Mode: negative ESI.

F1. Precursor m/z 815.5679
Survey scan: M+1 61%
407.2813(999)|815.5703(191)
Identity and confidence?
Best ion formula, uncertain: C48H79O10-. This ion alone may not settle the call. Observed at 217 s.
Assigned peaks: m/z 407.2813 C24H39O5-; m/z 815.5703 C48H79O10- (precursor)

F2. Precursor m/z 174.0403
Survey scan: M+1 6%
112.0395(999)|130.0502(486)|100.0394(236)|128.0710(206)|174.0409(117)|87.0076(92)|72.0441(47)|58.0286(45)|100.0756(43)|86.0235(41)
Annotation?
Mass differences fit CO2 to 130.0502, C2H2O3 to 100.0394. Observed at 378 s.

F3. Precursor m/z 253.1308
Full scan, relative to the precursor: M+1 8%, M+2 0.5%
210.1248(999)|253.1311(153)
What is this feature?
Likely formula C11H18N4O3 ([M-H]-, ion C11H17N4O3-). Observed at 291 s.
Possible structures for C11H18N4O3 [M-H]- (probability): NC(=O)NCCCC1NC(=O)C2CCCN2C1=O (in silico) 15%; NC(=O)CN1CCC(NC(=O)C2CCCN2)C1=O 10%; other 75%
Assigned peaks: m/z 210.1248 C10H16N3O2- (HNCO lost); m/z 253.1311 C11H17N4O3- (precursor)

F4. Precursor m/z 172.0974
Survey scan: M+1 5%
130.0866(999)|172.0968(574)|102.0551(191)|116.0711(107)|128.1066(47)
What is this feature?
Mass differences fit C2H2O to 130.0866. Fragments with one fitting formula: 116.0711 C5H10NO2-. Observed at 228 s.

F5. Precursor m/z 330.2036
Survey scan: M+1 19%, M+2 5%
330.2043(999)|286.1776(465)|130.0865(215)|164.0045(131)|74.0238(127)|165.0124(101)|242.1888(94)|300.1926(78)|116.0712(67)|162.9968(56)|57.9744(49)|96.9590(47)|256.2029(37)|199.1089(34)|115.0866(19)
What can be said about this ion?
Best ion formula, uncertain: C15H28N3O5-. Observed at 219 s.

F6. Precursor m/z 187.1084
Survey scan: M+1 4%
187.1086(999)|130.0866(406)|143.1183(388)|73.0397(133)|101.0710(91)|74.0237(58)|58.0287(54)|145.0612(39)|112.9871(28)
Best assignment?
Best ion formula, uncertain: C8H15N2O3-. The call may need more than this one scan. Observed at 411 s.

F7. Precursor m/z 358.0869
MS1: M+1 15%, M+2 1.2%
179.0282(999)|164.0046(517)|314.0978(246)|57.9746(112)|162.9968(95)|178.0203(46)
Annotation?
Likely Omeprazole sulfide 5-carboxylic acid, COc1ccc2nc(SCc3ncc(C(=O)O)c(OC)c3C)[nH]c2c1 (C17H17N3O4S, [M-H]-). Observed at 203 s.
Possible structures for C17H17N3O4S [M-H]- (probability): Omeprazole sulfide 5-carboxylic acid, COc1ccc2nc(SCc3ncc(C(=O)O)c(OC)c3C)[nH]c2c1 70%; COc1ccc2nc(SCc3ncc(C)c(OC)c3C(=O)O)[nH]c2c1 (in silico) 6%; other 24%
Assigned peaks: m/z 164.0046 C7H4N2OS-•; m/z 179.0282 C8H7N2OS-; m/z 314.0978 C16H16N3O2S- (CO2 lost)

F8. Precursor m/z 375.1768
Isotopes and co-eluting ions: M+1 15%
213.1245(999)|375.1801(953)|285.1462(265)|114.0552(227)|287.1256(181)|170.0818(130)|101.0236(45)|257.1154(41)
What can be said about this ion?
Likely formula C16H28N2O8 ([M-H]-, ion C16H27N2O8-). Observed at 320 s.
Assigned peaks: m/z 170.0818 C8H12NO3-; m/z 213.1245 C10H17N2O3-; m/z 257.1154 C11H17N2O5-; m/z 285.1462 C13H21N2O5- (C3H6O3 lost); m/z 287.1256 C12H19N2O6- (C4H8O2 lost); m/z 375.1801 C16H27N2O8- (precursor)

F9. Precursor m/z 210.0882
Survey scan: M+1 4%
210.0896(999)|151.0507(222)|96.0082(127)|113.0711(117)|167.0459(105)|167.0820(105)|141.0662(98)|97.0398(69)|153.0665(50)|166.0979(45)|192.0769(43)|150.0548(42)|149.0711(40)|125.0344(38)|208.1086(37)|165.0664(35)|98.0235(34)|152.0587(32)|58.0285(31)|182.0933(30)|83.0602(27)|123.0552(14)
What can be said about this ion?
Mass differences fit H2O to 192.0769, HNCO to 167.0820, CO2 to 166.0979, CH3NO to 165.0664. Observed at 309 s.

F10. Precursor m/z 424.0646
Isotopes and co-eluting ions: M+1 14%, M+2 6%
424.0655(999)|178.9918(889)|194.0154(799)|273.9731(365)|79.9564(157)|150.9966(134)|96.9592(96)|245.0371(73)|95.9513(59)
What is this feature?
Ranked ion formulas (unconfirmed): C14H19NO12P- 0.75; C17H18N3O6S2- 0.25. If right, neutral C14H20NO12P, [M-H]-. Observed at 185 s.

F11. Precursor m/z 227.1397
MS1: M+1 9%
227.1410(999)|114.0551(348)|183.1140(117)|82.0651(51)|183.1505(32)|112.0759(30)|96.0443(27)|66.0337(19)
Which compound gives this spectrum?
Best ion formula, uncertain: C11H19N2O3-. The call may need more than this one scan. Observed at 299 s.

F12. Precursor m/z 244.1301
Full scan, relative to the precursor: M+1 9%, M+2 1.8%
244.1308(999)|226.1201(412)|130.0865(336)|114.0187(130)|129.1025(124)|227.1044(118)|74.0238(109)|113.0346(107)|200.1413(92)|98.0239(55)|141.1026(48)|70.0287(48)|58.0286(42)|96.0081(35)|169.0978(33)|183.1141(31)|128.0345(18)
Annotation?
Best ion formula, uncertain: C10H18N3O4-. The call may need more than this one scan. Observed at 383 s.

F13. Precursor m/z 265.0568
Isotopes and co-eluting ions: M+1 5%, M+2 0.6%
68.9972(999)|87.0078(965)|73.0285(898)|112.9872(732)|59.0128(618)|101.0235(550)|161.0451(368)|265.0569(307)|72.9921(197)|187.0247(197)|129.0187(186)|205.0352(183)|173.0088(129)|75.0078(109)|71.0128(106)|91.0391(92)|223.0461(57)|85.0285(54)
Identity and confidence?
Composition C9H13O9-; not identified further. Observed at 393 s.

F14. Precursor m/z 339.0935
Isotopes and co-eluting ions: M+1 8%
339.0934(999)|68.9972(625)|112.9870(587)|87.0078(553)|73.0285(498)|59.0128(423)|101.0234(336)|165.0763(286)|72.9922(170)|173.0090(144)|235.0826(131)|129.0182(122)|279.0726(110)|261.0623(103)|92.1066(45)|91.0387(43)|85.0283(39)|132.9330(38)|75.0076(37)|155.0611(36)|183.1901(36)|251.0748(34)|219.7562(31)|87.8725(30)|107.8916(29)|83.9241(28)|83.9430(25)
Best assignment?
Composition C12H19O11-; not identified further. Observed at 349 s.

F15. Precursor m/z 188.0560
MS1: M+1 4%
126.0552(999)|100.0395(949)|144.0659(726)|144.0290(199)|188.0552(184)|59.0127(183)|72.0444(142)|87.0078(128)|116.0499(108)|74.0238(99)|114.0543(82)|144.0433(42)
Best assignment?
Mass differences fit CO2 to 144.0659, C5H7NO3 to 59.0127. Observed at 309 s.

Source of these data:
Source: Homo sapiens
Mass spectrometer: Thermo Q Exactive HF hybrid Orbitrap
Clinical group: peanut allergic
Time: infancy
Material: feces
Sample metadata: allergic infant: Allergic infant; chromatography: HILIC; SeQuant ZIC-pHILIC (150 x 2.1 mm,5um)
Study: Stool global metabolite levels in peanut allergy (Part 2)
